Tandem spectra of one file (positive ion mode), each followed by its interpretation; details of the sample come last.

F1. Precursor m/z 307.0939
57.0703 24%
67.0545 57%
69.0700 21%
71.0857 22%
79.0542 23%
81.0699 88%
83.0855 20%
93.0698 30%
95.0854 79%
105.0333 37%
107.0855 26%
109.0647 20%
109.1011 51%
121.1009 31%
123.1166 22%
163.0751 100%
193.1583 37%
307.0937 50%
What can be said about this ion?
Ion C17H16NaO4+, likely [M+Na]+ of C17H16O4; structure open. Elutes at 6.3 min.
Ranked candidates for C17H16O4 [M+Na]+: CC(COC(=O)c1ccccc1)OC(=O)c1ccccc1: 0.09; (7-methyl-3,4-dihydro-2H-1,5-benzodioxepin-3-yl) benzoate, Cc1ccc2c(c1)OCC(OC(=O)c1ccccc1)CO2: 0.06; not listed: 0.85

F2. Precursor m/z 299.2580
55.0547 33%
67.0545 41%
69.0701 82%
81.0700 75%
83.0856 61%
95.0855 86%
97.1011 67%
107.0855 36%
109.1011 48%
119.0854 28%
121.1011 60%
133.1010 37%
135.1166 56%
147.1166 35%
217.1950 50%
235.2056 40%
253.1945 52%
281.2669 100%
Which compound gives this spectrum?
The ion is C18H35O3+. Elutes at 5.7 min.

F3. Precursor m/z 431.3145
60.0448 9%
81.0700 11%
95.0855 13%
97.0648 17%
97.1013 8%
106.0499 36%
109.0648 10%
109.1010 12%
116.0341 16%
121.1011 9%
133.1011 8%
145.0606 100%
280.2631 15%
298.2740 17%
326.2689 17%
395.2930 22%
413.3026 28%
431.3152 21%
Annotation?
Precursor loses 2 H2O to 395.2930. The ion is C27H43O4+. A better scan would help confirm this. Much of the strong signal is not assigned to this ion. Elutes at 6.3 min.

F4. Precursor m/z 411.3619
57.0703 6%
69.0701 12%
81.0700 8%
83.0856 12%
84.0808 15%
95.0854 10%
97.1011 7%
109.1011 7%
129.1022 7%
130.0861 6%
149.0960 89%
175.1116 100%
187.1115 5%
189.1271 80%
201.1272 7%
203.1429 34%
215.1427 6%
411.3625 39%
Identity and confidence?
By mass alone: 149.0960 C10H13O+, 95.0854 C7H11+, 84.0808 C5H10N+, 83.0856 C6H11+, 69.0701 C5H9+. Formula: undetermined. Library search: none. Elutes at 6.2 min.

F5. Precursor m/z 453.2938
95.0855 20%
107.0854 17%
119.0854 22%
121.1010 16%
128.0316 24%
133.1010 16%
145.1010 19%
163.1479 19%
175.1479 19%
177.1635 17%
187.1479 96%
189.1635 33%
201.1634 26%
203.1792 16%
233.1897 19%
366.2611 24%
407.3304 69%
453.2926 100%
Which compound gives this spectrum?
Ion C22H42N2NaO6+, likely [M+Na]+ of C22H42N2O6; structure open. This ion alone may not settle the call. Elutes at 6.3 min.

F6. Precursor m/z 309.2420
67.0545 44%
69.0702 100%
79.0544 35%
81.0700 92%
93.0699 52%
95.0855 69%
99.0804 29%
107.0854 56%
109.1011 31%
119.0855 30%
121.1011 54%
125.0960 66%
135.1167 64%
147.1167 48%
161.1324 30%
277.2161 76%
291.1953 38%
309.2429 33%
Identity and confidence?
Precursor loses CH4O to 277.2161. Tentatively the lipid FA 18:3;O methyl ester (C19H32O3, [M+H]+). Elutes at 6.0 min.

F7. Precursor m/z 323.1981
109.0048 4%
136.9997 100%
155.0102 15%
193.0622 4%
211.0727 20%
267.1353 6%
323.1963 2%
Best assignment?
Fragment formulas: 211.0727 C7H16O5P+, 155.0102 C3H8O5P+, 136.9997 C3H6O4P+. [M+H]+ of C15H31O5P, probably butyl 3-dibutoxyphosphorylpropanoate, CCCCOC(=O)CCP(=O)(OCCCC)OCCCC. Elutes at 6.2 min.
Ranked candidates for C15H31O5P [M+H]+: butyl 3-dibutoxyphosphorylpropanoate, CCCCOC(=O)CCP(=O)(OCCCC)OCCCC: 0.73; not listed: 0.27

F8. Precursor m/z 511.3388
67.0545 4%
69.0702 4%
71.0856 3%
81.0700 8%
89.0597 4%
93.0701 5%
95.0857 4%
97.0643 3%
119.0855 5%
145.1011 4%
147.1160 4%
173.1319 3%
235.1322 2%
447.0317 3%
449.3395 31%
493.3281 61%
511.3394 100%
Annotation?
Precursor loses H2O to 493.3281. Main product ions: 493.3281 C30H46NaO4+, 449.3395 C29H46NaO2+, 81.0700 C6H9+. Best ion formula, uncertain: C30H48NaO5+. Elutes at 6.3 min.

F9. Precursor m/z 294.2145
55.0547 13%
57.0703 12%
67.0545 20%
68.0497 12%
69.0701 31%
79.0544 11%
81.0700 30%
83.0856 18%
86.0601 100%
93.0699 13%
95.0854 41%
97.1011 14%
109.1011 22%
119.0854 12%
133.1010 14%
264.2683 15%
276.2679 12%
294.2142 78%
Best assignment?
Best ion formula, uncertain: C18H29O3+. What was isolated is the M+1 isotope of that ion. Elutes at 6.0 min.

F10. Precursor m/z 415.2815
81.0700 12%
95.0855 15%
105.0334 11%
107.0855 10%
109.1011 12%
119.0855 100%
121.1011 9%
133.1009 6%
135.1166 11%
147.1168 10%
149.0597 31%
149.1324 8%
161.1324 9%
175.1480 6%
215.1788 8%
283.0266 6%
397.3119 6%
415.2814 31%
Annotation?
Tentatively ChenoDeoxyCholic acid, CC(CCC(=O)O)C1CCC2C3C(O)CC4CC(O)CCC4(C)C3CCC12C or a related isomer (C24H40O4, [M+Na]+). Elutes at 5.8 min.
Ranked candidates for C24H40O4 [M+Na]+: CC(CCC(=O)O)C1CCC2C3CCC4CC(O)CCC4(C)C3C(O)CC12C: 0.07; COC(=O)CC(C)C1CCC2C3C(O)CC4CC(O)CCC4(C)C3CCC12C: 0.06; Deoxycholic acid, CC(CCC(=O)O)C1CCC2C3CCC4CC(O)CCC4(C)C3CC(O)C12C: 0.05; ChenoDeoxyCholic acid, CC(CCC(=O)O)C1CCC2C3C(O)CC4CC(O)CCC4(C)C3CCC12C: 0.05; 1beta,3alpha-Dihydroxy-5beta-cholan-24-oic Acid, CC(CCC(=O)O)C1CCC2C3CCC4CC(O)CC(O)C4(C)C3CCC12C: 0.05; not listed: 0.72

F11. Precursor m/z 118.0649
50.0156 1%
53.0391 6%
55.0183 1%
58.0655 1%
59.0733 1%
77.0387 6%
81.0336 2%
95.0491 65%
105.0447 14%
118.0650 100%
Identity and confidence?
Assigned ions: 77.0387 C6H5+, 53.0391 C4H5+. Best ion formula, uncertain: C8H8N+. Elutes at 6.4 min.

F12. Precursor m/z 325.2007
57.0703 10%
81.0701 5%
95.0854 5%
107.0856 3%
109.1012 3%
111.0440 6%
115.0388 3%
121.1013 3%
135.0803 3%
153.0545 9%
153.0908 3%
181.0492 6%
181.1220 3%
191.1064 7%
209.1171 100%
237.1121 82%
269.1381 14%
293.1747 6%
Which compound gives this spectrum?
Precursor loses C4H8 to 269.1381. Main product ions: 237.1121 C13H17O4+, 209.1171 C12H17O3+. Ion C18H29O5+, likely [M+H]+ of C18H28O5; structure open. Elutes at 6.0 min.

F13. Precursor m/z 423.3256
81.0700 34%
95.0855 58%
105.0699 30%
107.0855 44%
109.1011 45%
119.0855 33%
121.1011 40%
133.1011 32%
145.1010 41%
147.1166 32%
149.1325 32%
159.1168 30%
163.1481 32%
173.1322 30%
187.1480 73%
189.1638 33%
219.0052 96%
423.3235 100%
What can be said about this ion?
Fragment formulas: 187.1480 C14H19+, 109.1011 C8H13+, 107.0855 C8H11+, 95.0855 C7H11+. The ion is C29H43O2+. Elutes at 5.6 min.

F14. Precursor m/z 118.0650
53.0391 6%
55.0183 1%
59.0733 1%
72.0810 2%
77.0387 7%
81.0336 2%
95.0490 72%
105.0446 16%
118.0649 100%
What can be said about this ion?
Best ion formula, uncertain: C8H8N+. Elutes at 5.8 min.

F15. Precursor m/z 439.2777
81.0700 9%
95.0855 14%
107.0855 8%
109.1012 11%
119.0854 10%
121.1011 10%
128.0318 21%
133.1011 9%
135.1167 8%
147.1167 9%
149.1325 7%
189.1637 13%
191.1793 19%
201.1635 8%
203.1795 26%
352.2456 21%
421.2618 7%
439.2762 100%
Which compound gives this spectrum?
Best ion formula, uncertain: C21H40N2NaO6+. A better scan would help confirm this. Elutes at 6.1 min.

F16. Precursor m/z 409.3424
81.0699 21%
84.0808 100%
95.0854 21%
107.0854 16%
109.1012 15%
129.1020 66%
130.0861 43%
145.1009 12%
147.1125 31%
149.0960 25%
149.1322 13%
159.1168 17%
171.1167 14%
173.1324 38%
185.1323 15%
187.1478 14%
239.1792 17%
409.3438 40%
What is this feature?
Ion C24H45N2O3+, likely [M+H]+ of C24H44N2O3; structure open. A better scan would help confirm this. Elutes at 5.9 min.

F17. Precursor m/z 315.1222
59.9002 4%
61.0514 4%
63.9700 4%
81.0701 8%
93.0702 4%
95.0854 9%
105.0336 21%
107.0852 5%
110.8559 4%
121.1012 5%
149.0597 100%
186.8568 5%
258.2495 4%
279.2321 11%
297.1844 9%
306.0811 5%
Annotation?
Fragment formulas: 149.0597 C9H9O2+, 105.0336 C7H5O+, 95.0854 C7H11+. [M+H]+ of C18H18O5, probably Diethylene glycol dibenzoate, O=C(OCCOCCOC(=O)c1ccccc1)c1ccccc1. Elutes at 5.8 min.
Ranked candidates for C18H18O5 [M+H]+: Diethylene glycol dibenzoate, O=C(OCCOCCOC(=O)c1ccccc1)c1ccccc1: 0.71; not listed: 0.29

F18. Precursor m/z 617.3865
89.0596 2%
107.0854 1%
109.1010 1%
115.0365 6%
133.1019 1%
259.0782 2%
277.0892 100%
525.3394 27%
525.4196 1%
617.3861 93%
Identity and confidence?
Best ion formula, uncertain: C30H58NaO11+. Elutes at 6.3 min.

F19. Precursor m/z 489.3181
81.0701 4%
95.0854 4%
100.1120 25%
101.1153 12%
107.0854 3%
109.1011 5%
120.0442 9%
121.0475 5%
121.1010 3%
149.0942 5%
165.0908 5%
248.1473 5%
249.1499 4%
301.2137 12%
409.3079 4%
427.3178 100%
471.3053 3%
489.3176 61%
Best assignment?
Fragment formulas: 427.3178 C26H44NaO3+, 301.2137 C18H30NaO2+, 165.0908 C10H13O2+, 149.0942 C8H14NaO+, 109.1011 C8H13+, 95.0854 C7H11+. Best ion formula, uncertain: C27H46NaO6+. Elutes at 6.0 min.

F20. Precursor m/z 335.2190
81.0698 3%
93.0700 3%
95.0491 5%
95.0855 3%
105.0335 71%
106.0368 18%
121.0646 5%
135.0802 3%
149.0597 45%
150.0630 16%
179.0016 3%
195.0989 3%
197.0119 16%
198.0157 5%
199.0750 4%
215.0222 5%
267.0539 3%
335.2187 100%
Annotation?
Best ion formula, uncertain: C18H32NaO4+. This ion alone may not settle the call. Elutes at 5.8 min.

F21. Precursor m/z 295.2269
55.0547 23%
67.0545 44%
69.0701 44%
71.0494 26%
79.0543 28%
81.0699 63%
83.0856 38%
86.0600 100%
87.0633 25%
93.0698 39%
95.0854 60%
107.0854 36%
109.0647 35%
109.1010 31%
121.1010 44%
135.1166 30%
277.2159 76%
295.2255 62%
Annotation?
Precursor loses H2O to 277.2159. Assigned ions: 277.2159 C18H29O2+, 95.0854 C7H11+, 81.0699 C6H9+, 69.0701 C5H9+. The ion is C18H31O3+. Elutes at 5.9 min.

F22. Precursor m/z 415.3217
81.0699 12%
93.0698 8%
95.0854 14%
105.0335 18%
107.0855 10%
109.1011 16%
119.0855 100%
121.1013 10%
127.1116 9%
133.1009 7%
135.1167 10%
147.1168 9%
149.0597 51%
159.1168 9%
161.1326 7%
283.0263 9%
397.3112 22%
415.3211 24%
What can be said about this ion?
Precursor loses H2O to 397.3112. The ion is C27H43O3+. A better scan would help confirm this. Elutes at 5.8 min.

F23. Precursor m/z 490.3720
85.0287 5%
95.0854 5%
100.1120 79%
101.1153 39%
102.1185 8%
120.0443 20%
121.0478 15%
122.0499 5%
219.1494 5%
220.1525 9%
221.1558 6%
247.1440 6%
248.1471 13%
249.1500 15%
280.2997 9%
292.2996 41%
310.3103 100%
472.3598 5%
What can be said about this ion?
Ranked ion formulas (unconfirmed): C26H52NO7+, score 0.61. Top candidate: [M+H]+ of C26H51NO7. If C26H52NO7+: main product ions: 310.3103 C20H40NO+, 292.2996 C20H38N+, 280.2997 C19H38N+, 120.0443 C7H6NO+, 100.1120 C6H14N+, 95.0854 C7H11+. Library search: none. Elutes at 6.1 min.

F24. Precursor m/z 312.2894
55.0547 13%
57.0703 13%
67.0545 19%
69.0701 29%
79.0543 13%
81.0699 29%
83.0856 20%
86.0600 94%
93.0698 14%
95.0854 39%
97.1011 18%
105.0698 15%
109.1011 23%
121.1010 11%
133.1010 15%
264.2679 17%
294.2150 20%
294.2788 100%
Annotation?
Precursor loses H2O to 294.2788. Fragment formulas: 294.2788 C19H36NO+, 95.0854 C7H11+, 86.0600 C4H8NO+. Tentatively the lipid SPB 19:2;O2 (C19H37NO2, [M+H]+). Elutes at 5.9 min.

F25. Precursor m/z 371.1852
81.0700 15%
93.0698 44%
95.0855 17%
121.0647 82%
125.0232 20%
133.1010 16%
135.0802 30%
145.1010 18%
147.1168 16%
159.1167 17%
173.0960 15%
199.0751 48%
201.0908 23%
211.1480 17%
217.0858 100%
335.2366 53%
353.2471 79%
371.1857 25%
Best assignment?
By mass alone: 145.1010 C11H13+, 135.0802 C9H11O+, 125.0232 C6H5O3+, 121.0647 C8H9O+, 93.0698 C7H9+. Formula: undetermined. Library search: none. Elutes at 5.7 min.

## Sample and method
Source given for the study: environmental samples
MS platform: Q Exactive
Method: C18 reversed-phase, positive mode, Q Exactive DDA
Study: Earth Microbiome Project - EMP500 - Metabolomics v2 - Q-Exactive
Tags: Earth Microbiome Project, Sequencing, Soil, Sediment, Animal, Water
